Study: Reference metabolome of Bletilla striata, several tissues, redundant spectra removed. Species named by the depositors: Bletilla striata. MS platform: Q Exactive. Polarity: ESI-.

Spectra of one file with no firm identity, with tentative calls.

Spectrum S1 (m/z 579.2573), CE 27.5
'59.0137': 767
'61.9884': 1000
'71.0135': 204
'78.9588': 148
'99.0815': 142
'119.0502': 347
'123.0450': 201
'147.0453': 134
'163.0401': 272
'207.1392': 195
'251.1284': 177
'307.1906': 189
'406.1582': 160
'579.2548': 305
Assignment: Fragments with one fitting formula: 119.0502 C8H7O-, 99.0815 C6H11O-, 59.0137 C2H3O2-. No confident formula. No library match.

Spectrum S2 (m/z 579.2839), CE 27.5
'70.0078': 35
'71.0138': 80 <C3H3O2->
'78.9859': 61 <CH3O2S->
'79.9573': 106
'80.9651': 659 <HO3S->
'94.9808': 147 <CH3O3S->
'122.9757': 33 <C2H3O4S->
'134.9757': 47 <C3H3O4S->
'148.9915': 60 <C4H5O4S->
'152.9861': 52 <C3H5O5S->
'164.9862': 115 <C4H5O5S->
'225.0075': 134 <C6H9O7S->
'299.0445': 30 <C9H15O9S->
'579.2841': 1000 <precursor>
Assignment: Probably SQMG 18:2, C27H48O11S, as [M-H]-.

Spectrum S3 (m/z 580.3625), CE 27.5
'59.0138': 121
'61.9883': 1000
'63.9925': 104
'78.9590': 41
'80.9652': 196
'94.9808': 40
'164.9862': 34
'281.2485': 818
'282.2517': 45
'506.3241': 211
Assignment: Ion formula probably C28H55NO9P-. This spectrum alone may not be enough to confirm it.

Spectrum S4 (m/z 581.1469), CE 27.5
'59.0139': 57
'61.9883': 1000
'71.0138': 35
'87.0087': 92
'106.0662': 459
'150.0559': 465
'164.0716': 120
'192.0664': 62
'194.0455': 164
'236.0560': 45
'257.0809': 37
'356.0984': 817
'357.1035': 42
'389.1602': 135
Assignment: Fragments with one fitting formula: 106.0662 C7H8N-, 87.0087 C3H3O3-, 59.0139 C2H3O2-. No confident formula. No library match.

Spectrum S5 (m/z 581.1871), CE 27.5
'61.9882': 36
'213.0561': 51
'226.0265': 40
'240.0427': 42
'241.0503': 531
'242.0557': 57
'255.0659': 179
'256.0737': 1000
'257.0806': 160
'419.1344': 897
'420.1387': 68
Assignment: C27H33O14-; most likely C27H34O14 as [M-H]-. No structure assigned.

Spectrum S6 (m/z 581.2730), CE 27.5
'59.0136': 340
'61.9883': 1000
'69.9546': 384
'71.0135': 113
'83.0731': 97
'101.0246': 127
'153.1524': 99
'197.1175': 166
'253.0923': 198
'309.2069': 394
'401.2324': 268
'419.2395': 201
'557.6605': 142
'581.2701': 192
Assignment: Fragments with one fitting formula: 101.0246 C4H5O3-, 59.0136 C2H3O2-. No confident formula. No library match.

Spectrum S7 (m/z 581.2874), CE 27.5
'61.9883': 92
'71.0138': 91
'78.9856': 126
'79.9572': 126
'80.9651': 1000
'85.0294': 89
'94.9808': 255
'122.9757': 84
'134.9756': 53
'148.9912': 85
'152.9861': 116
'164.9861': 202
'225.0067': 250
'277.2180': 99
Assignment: Fragments with one fitting formula: 85.0294 C4H5O2-, 71.0138 C3H3O2-. No confident formula. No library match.

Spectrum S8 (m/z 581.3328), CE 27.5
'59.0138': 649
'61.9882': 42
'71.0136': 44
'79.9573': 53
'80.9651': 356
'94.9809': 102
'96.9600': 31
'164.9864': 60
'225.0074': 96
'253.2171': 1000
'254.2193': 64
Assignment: Ion formula probably C31H49O10-.

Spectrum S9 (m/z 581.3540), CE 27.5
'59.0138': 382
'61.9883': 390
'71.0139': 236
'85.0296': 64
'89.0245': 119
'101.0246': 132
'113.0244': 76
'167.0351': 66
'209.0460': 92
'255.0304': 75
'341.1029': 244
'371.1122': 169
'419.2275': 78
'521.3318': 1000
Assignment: Fragments with one fitting formula: 113.0244 C5H5O3-, 101.0246 C4H5O3-, 89.0245 C3H5O3-, 85.0296 C4H5O2-, 71.0139 C3H3O2-, 59.0138 C2H3O2-. No confident formula. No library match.

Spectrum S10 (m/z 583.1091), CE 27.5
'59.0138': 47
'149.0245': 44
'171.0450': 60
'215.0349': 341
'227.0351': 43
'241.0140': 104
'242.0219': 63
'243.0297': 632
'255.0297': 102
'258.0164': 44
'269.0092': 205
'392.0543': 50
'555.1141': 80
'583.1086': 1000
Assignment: C28H23O14-; most likely C28H24O14 as [M-H]-. No structure assigned.

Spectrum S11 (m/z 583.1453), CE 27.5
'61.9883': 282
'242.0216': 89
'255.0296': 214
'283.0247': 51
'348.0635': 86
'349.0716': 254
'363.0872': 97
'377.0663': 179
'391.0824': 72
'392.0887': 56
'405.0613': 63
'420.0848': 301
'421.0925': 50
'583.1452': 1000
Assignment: Ion formula probably C29H27O13-.

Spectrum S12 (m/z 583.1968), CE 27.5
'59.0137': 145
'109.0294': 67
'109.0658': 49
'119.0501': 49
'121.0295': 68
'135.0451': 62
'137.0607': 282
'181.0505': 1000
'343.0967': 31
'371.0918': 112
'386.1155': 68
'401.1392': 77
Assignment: Fragments with one fitting formula: 121.0295 C7H5O2-, 109.0294 C6H5O2-, 59.0137 C2H3O2-. No confident formula. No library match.

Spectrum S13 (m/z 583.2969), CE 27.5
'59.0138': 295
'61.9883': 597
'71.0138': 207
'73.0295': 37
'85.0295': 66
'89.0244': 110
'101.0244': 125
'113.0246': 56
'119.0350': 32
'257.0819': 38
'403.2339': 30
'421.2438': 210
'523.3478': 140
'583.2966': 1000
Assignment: Ion formula C26H47O14-; adduct and structure open.

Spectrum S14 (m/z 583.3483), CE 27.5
'59.0137': 612 <C2H3O2->
'80.9651': 239
'94.9809': 55
'225.0071': 42
'255.2328': 1000 <C16H31O2->
'256.2357': 34
Assignment: Ion formula probably C31H51O10-.

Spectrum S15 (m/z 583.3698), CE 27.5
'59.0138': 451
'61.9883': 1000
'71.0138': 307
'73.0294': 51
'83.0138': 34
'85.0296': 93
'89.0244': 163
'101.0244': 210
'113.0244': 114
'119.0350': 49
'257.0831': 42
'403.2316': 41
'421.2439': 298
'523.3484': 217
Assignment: Fragments with one fitting formula: 113.0244 C5H5O3-, 101.0244 C4H5O3-, 89.0244 C3H5O3-, 85.0296 C4H5O2-, 73.0294 C3H5O2-, 71.0138 C3H3O2-, 59.0138 C2H3O2-. Possible markers: 89.0244 (lactate). No confident formula. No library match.

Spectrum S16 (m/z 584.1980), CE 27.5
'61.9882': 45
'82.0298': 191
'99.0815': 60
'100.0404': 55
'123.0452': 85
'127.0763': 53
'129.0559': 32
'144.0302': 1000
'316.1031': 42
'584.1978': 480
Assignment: Candidate ion formulas, none certain: C26H34NO14- (score 0.88, explains 93%). Top candidate: [M-H]- of C26H35NO14. Assuming C26H34NO14-: fragments: 144.0302 C5H6NO4-, 127.0763 C7H11O2-, 123.0452 C7H7O2-, 100.0404 C4H6NO2-, 99.0815 C6H11O-, 82.0298 C4H4NO-. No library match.

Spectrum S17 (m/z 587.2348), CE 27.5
'57.0344': 87 <C3H5O->
'99.0816': 338 <C6H11O->
'123.0452': 1000 <C7H7O2->
'127.0765': 577 <C7H11O2->
'129.0558': 284 <C6H9O3->
'147.0663': 127 <C6H11O4->
'153.0557': 572 <C8H9O3->
'161.0455': 73 <C6H9O5->
'171.0662': 125 <C8H11O4->
'189.0766': 64 <C8H13O5->
'285.0978': 206
'319.1395': 89
'457.1708': 173
'587.2341': 144 <precursor>
Assignment: Ion formula probably C27H39O14-.

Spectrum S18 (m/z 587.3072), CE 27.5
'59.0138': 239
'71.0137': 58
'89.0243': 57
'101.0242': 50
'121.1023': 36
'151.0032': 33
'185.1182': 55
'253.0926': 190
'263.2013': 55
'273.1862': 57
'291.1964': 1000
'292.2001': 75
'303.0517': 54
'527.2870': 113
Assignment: Ion formula C29H47O12-; adduct and structure open.

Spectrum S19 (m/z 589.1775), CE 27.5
'59.0138': 1000 <C2H3O2->
'70.8998': 49
'70.9032': 45
'71.0138': 96 <C3H3O2->
'85.0294': 41 <C4H5O2->
'96.9602': 50
'101.0246': 66 <C4H5O3->
'113.0244': 68 <C5H5O3->
'115.0039': 45 <C4H3O4->
'119.0502': 69 <C8H7O->
'161.0455': 39
'221.0453': 49 <C11H9O5->
'221.1030': 210 <C9H17O6->
'263.1141': 73 <C11H19O7->
Assignment: Ion formula probably C25H33O16-.

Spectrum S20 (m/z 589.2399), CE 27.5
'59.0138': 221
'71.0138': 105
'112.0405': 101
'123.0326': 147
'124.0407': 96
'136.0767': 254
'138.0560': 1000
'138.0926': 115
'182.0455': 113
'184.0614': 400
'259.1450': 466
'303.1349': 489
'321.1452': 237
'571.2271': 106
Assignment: Fragments with one fitting formula: 138.0926 C8H12NO-, 138.0560 C7H8NO2-, 136.0767 C8H10NO-, 124.0407 C6H6NO2-, 112.0405 C5H6NO2-, 71.0138 C3H3O2-, 59.0138 C2H3O2-. No confident formula. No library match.

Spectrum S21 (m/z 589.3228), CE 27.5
'59.0138': 1000 <C2H3O2->
'71.0138': 168 <C3H3O2->
'73.0294': 66 <C3H5O2->
'83.0137': 44 <C4H3O2->
'85.0296': 105 <C4H5O2->
'101.0245': 154 <C4H5O3->
'113.0247': 104 <C5H5O3->
'467.2993': 73
'485.3111': 235
'503.3219': 261
Assignment: C29H49O12-; most likely C29H50O12 as [M-H]-. No structure assigned.

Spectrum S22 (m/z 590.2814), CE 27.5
'59.0137': 93 <C2H3O2->
'61.9883': 1000
'71.0138': 156 <C3H3O2->
'75.0086': 473 <C2H3O3->
'78.9589': 93
'85.0295': 120 <C4H5O2->
'113.0242': 114 <C5H5O3->
'261.1913': 69
'277.2159': 261
'279.2319': 78
'283.0872': 64
'404.7408': 66
'491.4316': 71
'527.2863': 826
Assignment: Ion formula probably C27H44NO13-.

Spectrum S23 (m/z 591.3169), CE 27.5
'59.0136': 51 <C2H3O2->
'61.9883': 166
'70.0116': 249
'75.0086': 1000 <C2H3O3->
'78.9590': 320
'96.9601': 64
'110.1356': 52
'123.0450': 753 <C7H7O2->
'152.9956': 301
'259.9203': 51
'268.9757': 62
'279.2324': 189
'507.2698': 62
'573.0211': 61
Assignment: Ion formula probably C32H47O10-.

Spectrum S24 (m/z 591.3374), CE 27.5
'75.0087': 1000 <C2H3O3->
Assignment: Ion formula probably C29H51O12-.

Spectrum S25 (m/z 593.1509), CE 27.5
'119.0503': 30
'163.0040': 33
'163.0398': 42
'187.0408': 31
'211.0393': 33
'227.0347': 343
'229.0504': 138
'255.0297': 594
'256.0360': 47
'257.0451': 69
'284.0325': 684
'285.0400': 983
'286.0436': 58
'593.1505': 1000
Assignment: [M-H]- of C27H30O15; a weak lead is kaempferol-3-O-rutinoside, CC1OC(OCC2OC(Oc3c(-c4ccc(O)cc4)oc4cc(O)cc(O)c4c3=O)C(O)C(O)C2O)C(O)C(O)C1O or something close to it.

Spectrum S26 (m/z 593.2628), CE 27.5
'59.0138': 748 <C2H3O2->
'61.9883': 841
'71.0138': 71 <C3H3O2->
'78.9859': 48 <CH3O2S->
'79.9574': 335
'80.9651': 536 <HO3S->
'94.9809': 127 <CH3O3S->
'122.9761': 50 <C2H3O4S->
'134.9754': 39 <C3H3O4S->
'148.9912': 52 <C4H5O4S->
'152.9866': 62 <C3H5O5S->
'164.9862': 89 <C4H5O5S->
'225.0075': 156 <C6H9O7S->
'593.2633': 1000 <precursor>
Assignment: Ion formula C27H45O12S-; adduct and structure open.

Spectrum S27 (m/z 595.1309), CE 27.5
'59.0139': 91 <C2H3O2->
'71.0138': 118 <C3H3O2->
'87.0087': 163 <C3H3O3->
'115.0038': 366 <C4H3O4->
'133.0141': 43 <C4H5O5->
'157.0140': 34
'175.0249': 1000 <C6H7O6->
'219.0285': 32
'279.0521': 32
Assignment: Ion formula probably C26H27O16-.

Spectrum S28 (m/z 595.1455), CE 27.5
'59.0138': 142 <C2H3O2->
'61.9883': 263
'99.0817': 96 <C6H11O->
'127.0766': 108 <C7H11O2->
'129.0558': 430 <C6H9O3->
'137.0242': 68 <C7H5O3->
'147.0451': 77 <C9H7O2->
'178.9980': 93
'183.0453': 77 <C12H7O2->
'189.0768': 826 <C8H13O5->
'227.0351': 116 <C13H7O4->
'255.0300': 537
'283.0247': 1000
'284.0319': 173
Assignment: Ion formula probably C30H27O13-.

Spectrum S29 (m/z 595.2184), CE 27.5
'132.0217': 63
'133.0295': 89 <C8H5O2->
'134.0374': 655 <C8H6O2-•>
'135.0453': 211 <C8H7O2->
'137.0244': 54 <C7H5O3->
'149.0609': 59 <C9H9O2->
'160.0166': 155
'161.0246': 66 <C9H5O3->
'175.0399': 91 <C10H7O3->
'179.0349': 167 <C9H7O4->
'193.0504': 333 <C10H9O4->
'207.0662': 54 <C11H11O4->
'580.1934': 49
'595.2182': 1000 <precursor>
Assignment: [M-H]- of C32H36O11; a weak lead is 9-O-Feruloyl-5,5'-dimethoxylariciresinol, COc1cc(C=CC(=O)OCC2C(Cc3cc(OC)c(O)c(OC)c3)COC2c2cc(OC)c(O)c(OC)c2)ccc1O or something close to it.
Possible structures for C32H36O11 [M-H]- (probability): 0.33 9-O-Feruloyl-5,5'-dimethoxylariciresinol, COc1cc(C=CC(=O)OCC2C(Cc3cc(OC)c(O)c(OC)c3)COC2c2cc(OC)c(O)c(OC)c2)ccc1O; 0.67 something else
